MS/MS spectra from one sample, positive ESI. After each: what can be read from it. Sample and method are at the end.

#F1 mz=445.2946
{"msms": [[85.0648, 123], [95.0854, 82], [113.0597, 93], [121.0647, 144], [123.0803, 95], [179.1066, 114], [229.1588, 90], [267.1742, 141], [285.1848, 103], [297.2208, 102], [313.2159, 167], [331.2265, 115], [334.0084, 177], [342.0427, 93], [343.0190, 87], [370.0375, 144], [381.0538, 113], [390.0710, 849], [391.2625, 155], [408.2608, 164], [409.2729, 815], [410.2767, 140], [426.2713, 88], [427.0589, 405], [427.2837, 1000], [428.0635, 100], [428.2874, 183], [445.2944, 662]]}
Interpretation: Ion C27H41O5+, likely [M+H]+ of C27H40O5; structure open. Observed at 5.3 min.
Peaks: m/z 85.0648 C5H9O+ | m/z 95.0854 C7H11+ | m/z 113.0597 C6H9O2+ | m/z 121.0647 C8H9O+ | m/z 123.0803 C8H11O+ | m/z 179.1066 C11H15O2+ | m/z 229.1588 C16H21O+ | m/z 267.1742 C19H23O+ | m/z 285.1848 C19H25O2+ | m/z 297.2208 C21H29O+ | m/z 313.2159 C21H29O2+ | m/z 331.2265 C21H31O3+ | m/z 391.2625 C27H35O2+ | m/z 409.2729 C27H37O3+ | m/z 427.2837 C27H39O4+ | m/z 445.2944 C27H41O5+ precursor

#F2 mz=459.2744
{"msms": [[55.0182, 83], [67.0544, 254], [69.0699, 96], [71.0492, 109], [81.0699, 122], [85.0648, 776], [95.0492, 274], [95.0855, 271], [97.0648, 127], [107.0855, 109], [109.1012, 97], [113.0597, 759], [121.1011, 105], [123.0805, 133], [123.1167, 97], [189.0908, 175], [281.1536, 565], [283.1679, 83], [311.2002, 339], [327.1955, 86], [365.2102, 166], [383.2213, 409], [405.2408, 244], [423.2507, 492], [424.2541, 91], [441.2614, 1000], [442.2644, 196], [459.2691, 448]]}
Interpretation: Ion C27H39O6+, likely [M+H]+ of C27H38O6; structure open. Observed at 5.3 min.
Peaks: m/z 55.0182 C3H3O+ | m/z 67.0544 C5H7+ | m/z 69.0699 C5H9+ | m/z 71.0492 C4H7O+ | m/z 81.0699 C6H9+ | m/z 85.0648 C5H9O+ | m/z 95.0492 C6H7O+ | m/z 95.0855 C7H11+ | m/z 97.0648 C6H9O+ | m/z 107.0855 C8H11+ | m/z 109.1012 C8H13+ | m/z 113.0597 C6H9O2+ | m/z 123.0805 C8H11O+ | m/z 123.1167 C9H15+ | m/z 189.0908 C12H13O2+ | m/z 281.1536 C19H21O2+ | m/z 311.2002 C21H27O2+ | m/z 327.1955 C21H27O3+ | m/z 365.2102 C24H29O3+ | m/z 383.2213 C24H31O4+ | m/z 405.2408 C27H33O3+ | m/z 459.2691 C27H39O6+ precursor

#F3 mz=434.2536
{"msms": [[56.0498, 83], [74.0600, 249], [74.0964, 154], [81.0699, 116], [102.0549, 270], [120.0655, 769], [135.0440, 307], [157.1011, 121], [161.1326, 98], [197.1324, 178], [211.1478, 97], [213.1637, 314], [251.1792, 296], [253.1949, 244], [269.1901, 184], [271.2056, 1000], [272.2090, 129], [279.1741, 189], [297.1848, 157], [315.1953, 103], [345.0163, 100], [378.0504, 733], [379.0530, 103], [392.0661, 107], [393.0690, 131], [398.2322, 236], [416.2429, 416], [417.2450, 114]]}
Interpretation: Ion C24H36NO6+, likely [M+H]+ of C24H35NO6; structure open. Observed at 5.3 min.
Peaks: m/z 56.0498 C3H6N+ | m/z 74.0600 C3H8NO+ | m/z 74.0964 C4H12N+ | m/z 81.0699 C6H9+ | m/z 102.0549 C4H8NO2+ | m/z 120.0655 C4H10NO3+ | m/z 135.0440 C8H7O2+ | m/z 157.1011 C12H13+ | m/z 161.1326 C12H17+ | m/z 197.1324 C15H17+ | m/z 211.1478 C16H19+ | m/z 213.1637 C16H21+ | m/z 251.1792 C19H23+ | m/z 253.1949 C19H25+ | m/z 269.1901 C19H25O+ | m/z 271.2056 C19H27O+ | m/z 297.1848 C20H25O2+ | m/z 315.1953 C20H27O3+ | m/z 398.2322 C24H32NO4+ | m/z 416.2429 C24H34NO5+

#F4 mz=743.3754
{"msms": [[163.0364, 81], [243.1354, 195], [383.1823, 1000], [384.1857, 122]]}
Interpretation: Ion formula probably C42H56NaO10+. Observed at 5.3 min.
Peaks: m/z 163.0364 C7H8NaO3+ | m/z 243.1354 C14H20NaO2+ | m/z 383.1823 C21H28NaO5+

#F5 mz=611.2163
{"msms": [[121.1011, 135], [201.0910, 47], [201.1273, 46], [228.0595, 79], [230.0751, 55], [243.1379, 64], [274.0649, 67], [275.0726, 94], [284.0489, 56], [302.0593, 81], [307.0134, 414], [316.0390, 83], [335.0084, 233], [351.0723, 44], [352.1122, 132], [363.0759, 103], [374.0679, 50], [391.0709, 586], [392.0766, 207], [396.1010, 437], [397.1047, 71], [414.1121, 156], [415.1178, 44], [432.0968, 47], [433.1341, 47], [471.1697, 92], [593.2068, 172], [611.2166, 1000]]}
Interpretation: Losses from the precursor: H2O to 593.2068. Tentative formulas, best first: C30H35N4O8S+ (100% of fragment height). Observed at 5.3 min.

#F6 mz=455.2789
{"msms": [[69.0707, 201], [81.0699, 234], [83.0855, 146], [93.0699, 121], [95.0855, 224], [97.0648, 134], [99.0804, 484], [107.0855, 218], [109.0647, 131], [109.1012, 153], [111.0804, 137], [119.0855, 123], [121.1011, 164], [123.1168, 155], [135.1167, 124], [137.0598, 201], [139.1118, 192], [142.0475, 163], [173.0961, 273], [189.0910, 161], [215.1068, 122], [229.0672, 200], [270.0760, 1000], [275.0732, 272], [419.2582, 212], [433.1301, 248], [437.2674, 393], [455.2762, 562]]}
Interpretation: Ion formula probably C28H39O5+. Observed at 5.3 min.
Peaks: m/z 69.0707 C5H9+ | m/z 81.0699 C6H9+ | m/z 83.0855 C6H11+ | m/z 93.0699 C7H9+ | m/z 95.0855 C7H11+ | m/z 97.0648 C6H9O+ | m/z 99.0804 C6H11O+ | m/z 107.0855 C8H11+ | m/z 109.0647 C7H9O+ | m/z 109.1012 C8H13+ | m/z 111.0804 C7H11O+ | m/z 119.0855 C9H11+ | m/z 123.1168 C9H15+ | m/z 135.1167 C10H15+ | m/z 137.0598 C8H9O2+ | m/z 139.1118 C9H15O+ | m/z 173.0961 C12H13O+ | m/z 189.0910 C12H13O2+ | m/z 215.1068 C14H15O2+ | m/z 419.2582 C28H35O3+ | m/z 437.2674 C28H37O4+ | m/z 455.2762 C28H39O5+ precursor

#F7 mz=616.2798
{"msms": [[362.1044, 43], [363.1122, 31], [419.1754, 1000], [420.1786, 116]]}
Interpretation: Tentative formulas, best first: C25H46NO16+ (89% of fragment height). Observed at 5.3 min.

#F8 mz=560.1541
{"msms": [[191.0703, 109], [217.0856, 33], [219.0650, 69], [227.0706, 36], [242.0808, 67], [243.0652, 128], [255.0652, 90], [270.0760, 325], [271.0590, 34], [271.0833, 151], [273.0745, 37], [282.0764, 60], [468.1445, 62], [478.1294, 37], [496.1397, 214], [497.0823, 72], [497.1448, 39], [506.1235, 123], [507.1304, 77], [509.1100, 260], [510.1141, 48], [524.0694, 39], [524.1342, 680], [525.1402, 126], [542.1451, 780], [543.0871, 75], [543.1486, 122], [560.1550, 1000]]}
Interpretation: Tentatively COc1cc(O)c2c(c1)C1=CC3=Nc4cc(C)c(-c5cc(OC)cc(O)c5C(=O)O)cc4OC3(O)CC1(C)OC2=O or a related isomer (C30H25NO10, [M+H]+). Observed at 5.3 min.
Peaks: m/z 191.0703 C11H11O3+ | m/z 217.0856 C13H13O3+ | m/z 219.0650 C12H11O4+ | m/z 227.0706 C14H11O3+ | m/z 242.0808 C14H12NO3+ | m/z 243.0652 C14H11O4+ | m/z 255.0652 C15H11O4+ | m/z 270.0760 C15H12NO4+ | m/z 271.0590 C15H11O5+ | m/z 271.0833 C15H13NO4+• | m/z 282.0764 C16H12NO4+ | m/z 468.1445 C28H22NO6+ | m/z 478.1294 C29H20NO6+ | m/z 496.1397 C29H22NO7+ | m/z 506.1235 C30H20NO7+ | m/z 509.1100 C29H19NO8+• | m/z 524.1342 C30H22NO8+ | m/z 542.1451 C30H24NO9+ | m/z 560.1550 C30H26NO10+ precursor
Structure candidates for C30H25NO10 [M+H]+, most likely first: COc1cc(O)c2c(c1)C1=CC3=Nc4cc(C)c(-c5cc(OC)cc(O)c5C(=O)O)cc4OC3(O)CC1(C)OC2=O: 0.41 | something else: 0.59

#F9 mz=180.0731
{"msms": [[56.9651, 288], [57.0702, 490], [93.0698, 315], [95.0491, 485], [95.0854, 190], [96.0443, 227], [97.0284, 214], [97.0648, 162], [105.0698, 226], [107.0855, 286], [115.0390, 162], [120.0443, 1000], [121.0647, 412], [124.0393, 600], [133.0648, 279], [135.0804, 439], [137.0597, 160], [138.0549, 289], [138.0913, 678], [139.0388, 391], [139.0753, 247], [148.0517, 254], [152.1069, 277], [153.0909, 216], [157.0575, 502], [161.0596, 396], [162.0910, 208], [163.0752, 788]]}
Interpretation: Small ions: 107.0855 C8H11+, 105.0698 C8H9+, 97.0284 C5H5O2+, 96.0443 C5H6NO+, 57.0702 C4H9+. Observed at 5.3 min.

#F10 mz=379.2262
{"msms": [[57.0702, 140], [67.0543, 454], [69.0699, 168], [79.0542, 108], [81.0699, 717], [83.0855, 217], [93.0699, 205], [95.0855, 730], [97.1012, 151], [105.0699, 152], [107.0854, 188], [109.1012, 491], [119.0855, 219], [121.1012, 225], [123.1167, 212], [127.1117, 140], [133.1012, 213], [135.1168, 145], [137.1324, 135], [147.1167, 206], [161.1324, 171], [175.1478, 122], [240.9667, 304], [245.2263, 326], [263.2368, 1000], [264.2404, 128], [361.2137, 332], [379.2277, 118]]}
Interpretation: Ion formula probably C25H31O3+. A better scan would help confirm this. Observed at 5.4 min.
Peaks: m/z 57.0702 C4H9+ | m/z 67.0543 C5H7+ | m/z 69.0699 C5H9+ | m/z 79.0542 C6H7+ | m/z 81.0699 C6H9+ | m/z 83.0855 C6H11+ | m/z 93.0699 C7H9+ | m/z 95.0855 C7H11+ | m/z 97.1012 C7H13+ | m/z 105.0699 C8H9+ | m/z 107.0854 C8H11+ | m/z 109.1012 C8H13+ | m/z 119.0855 C9H11+ | m/z 123.1167 C9H15+ | m/z 127.1117 C8H15O+ | m/z 133.1012 C10H13+ | m/z 135.1168 C10H15+ | m/z 137.1324 C10H17+ | m/z 147.1167 C11H15+ | m/z 161.1324 C12H17+ | m/z 175.1478 C13H19+ | m/z 379.2277 C25H31O3+ precursor
Structure candidates for C25H32O4 [M+H-H2O]+, most likely first: Melengestrol acetate, C=C1CC2C3C=C(C)C4=CC(=O)CCC4(C)C3CCC2(C)C1(OC(C)=O)C(C)=O: 0.19 | something else: 0.81

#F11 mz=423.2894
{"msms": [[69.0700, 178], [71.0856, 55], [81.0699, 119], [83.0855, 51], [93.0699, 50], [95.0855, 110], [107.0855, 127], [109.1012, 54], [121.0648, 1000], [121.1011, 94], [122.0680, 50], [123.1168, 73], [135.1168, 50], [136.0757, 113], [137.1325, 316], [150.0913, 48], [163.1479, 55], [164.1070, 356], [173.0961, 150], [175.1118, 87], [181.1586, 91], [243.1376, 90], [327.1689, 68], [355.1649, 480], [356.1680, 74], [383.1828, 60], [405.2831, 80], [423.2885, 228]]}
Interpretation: Ion formula probably C28H39O3+. A better scan would help confirm this. Observed at 5.4 min.
Peaks: m/z 69.0700 C5H9+ | m/z 71.0856 C5H11+ | m/z 81.0699 C6H9+ | m/z 83.0855 C6H11+ | m/z 93.0699 C7H9+ | m/z 95.0855 C7H11+ | m/z 107.0855 C8H11+ | m/z 109.1012 C8H13+ | m/z 121.0648 C8H9O+ | m/z 123.1168 C9H15+ | m/z 135.1168 C10H15+ | m/z 137.1325 C10H17+ | m/z 163.1479 C12H19+ | m/z 173.0961 C12H13O+ | m/z 175.1118 C12H15O+ | m/z 181.1586 C12H21O+ | m/z 243.1376 C16H19O2+ | m/z 423.2885 C28H39O3+ precursor

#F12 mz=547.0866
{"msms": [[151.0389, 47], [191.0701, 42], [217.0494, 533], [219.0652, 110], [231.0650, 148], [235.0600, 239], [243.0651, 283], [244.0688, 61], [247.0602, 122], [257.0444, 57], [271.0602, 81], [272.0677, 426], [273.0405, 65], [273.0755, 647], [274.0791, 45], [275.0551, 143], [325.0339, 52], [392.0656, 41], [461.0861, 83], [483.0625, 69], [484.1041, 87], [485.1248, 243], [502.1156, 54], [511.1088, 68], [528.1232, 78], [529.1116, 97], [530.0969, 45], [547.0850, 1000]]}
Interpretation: The ion is C28H19O12+. Observed at 5.4 min.
Peaks: m/z 151.0389 C8H7O3+ | m/z 217.0494 C12H9O4+ | m/z 219.0652 C12H11O4+ | m/z 231.0650 C13H11O4+ | m/z 235.0600 C12H11O5+ | m/z 243.0651 C14H11O4+ | m/z 247.0602 C13H11O5+ | m/z 257.0444 C14H9O5+ | m/z 271.0602 C15H11O5+ | m/z 272.0677 C15H12O5+• | m/z 275.0551 C14H11O6+ | m/z 325.0339 C17H9O7+ | m/z 461.0861 C25H17O9+ | m/z 547.0850 C28H19O12+ precursor

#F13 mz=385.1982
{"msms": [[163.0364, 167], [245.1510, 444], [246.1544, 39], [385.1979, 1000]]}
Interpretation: Ion C21H30NaO5+, likely [M+Na]+ of C21H30O5; structure open. Observed at 5.4 min.
Peaks: m/z 163.0364 C7H8NaO3+ | m/z 245.1510 C14H22NaO2+ | m/z 385.1979 C21H30NaO5+ precursor
Structure candidates for C21H30O5 [M+Na]+, most likely first: Talarolutin A, CC1CC(=O)C2=C(O1)OC1(C)CCC3C(C)(C)C(O)CC(=O)C3(C)C1C2: 0.06 | CC1CC(=O)C2=C(O1)OC1(C)CCC3(O)C(C)(C)CCC(=O)C3(C)C1C2: 0.04 | something else: 0.90

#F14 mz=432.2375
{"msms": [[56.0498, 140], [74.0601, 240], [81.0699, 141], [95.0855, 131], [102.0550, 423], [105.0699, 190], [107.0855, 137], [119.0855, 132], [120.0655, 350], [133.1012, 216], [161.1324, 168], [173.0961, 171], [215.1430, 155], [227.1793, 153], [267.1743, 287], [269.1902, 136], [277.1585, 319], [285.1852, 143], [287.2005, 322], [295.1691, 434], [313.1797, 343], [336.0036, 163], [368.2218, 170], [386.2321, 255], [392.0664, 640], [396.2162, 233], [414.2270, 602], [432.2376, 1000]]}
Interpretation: Ion formula probably C24H34NO6+. Observed at 5.4 min.
Peaks: m/z 56.0498 C3H6N+ | m/z 74.0601 C3H8NO+ | m/z 81.0699 C6H9+ | m/z 95.0855 C7H11+ | m/z 102.0550 C4H8NO2+ | m/z 105.0699 C8H9+ | m/z 107.0855 C8H11+ | m/z 119.0855 C9H11+ | m/z 120.0655 C4H10NO3+ | m/z 133.1012 C10H13+ | m/z 161.1324 C12H17+ | m/z 173.0961 C12H13O+ | m/z 215.1430 C15H19O+ | m/z 227.1793 C17H23+ | m/z 267.1743 C19H23O+ | m/z 269.1902 C19H25O+ | m/z 285.1852 C19H25O2+ | m/z 287.2005 C19H27O2+ | m/z 295.1691 C20H23O2+ | m/z 313.1797 C20H25O3+ | m/z 368.2218 C23H30NO3+ | m/z 386.2321 C23H32NO4+ | m/z 396.2162 C24H30NO4+ | m/z 414.2270 C24H32NO5+ | m/z 432.2376 C24H34NO6+ precursor

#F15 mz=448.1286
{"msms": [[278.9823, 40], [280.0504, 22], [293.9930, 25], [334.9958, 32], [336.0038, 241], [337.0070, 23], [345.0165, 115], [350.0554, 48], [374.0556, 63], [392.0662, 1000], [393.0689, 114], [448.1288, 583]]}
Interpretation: Likely metal adduct ion. Observed at 5.4 min.

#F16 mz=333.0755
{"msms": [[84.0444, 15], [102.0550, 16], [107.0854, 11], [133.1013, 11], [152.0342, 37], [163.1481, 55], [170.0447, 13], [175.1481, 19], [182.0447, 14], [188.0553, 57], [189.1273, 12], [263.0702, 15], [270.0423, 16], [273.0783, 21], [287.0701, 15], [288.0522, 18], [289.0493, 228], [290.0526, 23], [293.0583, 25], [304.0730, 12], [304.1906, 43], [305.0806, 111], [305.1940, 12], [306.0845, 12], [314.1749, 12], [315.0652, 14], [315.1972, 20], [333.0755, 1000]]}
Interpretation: Ion C20H13O5+, likely [M+H]+ of C20H12O5; structure open. Observed at 5.4 min.
Peaks: m/z 263.0702 C17H11O3+ | m/z 287.0701 C19H11O3+ | m/z 305.0806 C19H13O4+ | m/z 315.0652 C20H11O4+ | m/z 333.0755 C20H13O5+ precursor

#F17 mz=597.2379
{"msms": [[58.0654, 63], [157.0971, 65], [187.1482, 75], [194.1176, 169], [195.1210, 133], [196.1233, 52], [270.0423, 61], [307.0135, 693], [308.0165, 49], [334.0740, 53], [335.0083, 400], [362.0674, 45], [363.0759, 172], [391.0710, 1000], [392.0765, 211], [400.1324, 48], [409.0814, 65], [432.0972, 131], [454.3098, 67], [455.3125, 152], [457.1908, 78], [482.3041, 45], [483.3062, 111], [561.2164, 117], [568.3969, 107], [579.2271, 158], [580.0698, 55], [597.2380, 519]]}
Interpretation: Losses from the precursor: H2O to 579.2271, 2 H2O to 561.2164. Small ions: 157.0971 C7H13N2O2+, 58.0654 C3H8N+. Observed at 5.4 min.

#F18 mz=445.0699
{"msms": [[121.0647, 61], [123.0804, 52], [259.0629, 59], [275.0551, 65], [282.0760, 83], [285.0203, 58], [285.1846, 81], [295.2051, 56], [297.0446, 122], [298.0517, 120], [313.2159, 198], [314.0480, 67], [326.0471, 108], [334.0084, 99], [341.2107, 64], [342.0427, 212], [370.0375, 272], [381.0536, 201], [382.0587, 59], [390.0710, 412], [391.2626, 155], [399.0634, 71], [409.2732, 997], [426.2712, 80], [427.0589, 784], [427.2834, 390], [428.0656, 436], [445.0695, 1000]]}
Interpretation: Ion formula probably C20H17N2O8S+. Observed at 5.4 min.

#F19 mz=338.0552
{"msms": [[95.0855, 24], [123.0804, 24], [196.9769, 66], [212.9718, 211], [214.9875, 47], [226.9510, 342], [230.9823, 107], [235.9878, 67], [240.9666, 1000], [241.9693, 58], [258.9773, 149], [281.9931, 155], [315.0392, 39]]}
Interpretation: Likely inorganic or metal-containing ion. Observed at 5.4 min.

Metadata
Sample origin: Alternaria
MS platform: Q Exactive
Study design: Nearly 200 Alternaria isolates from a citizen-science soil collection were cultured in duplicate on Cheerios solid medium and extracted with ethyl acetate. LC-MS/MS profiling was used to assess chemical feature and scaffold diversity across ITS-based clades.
Extract: ethyl acetate
Time: 3 weeks
Method: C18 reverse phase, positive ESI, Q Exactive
Material: fungal culture extract
Project: Chemical and Genetic Fungal Diversity
Accession: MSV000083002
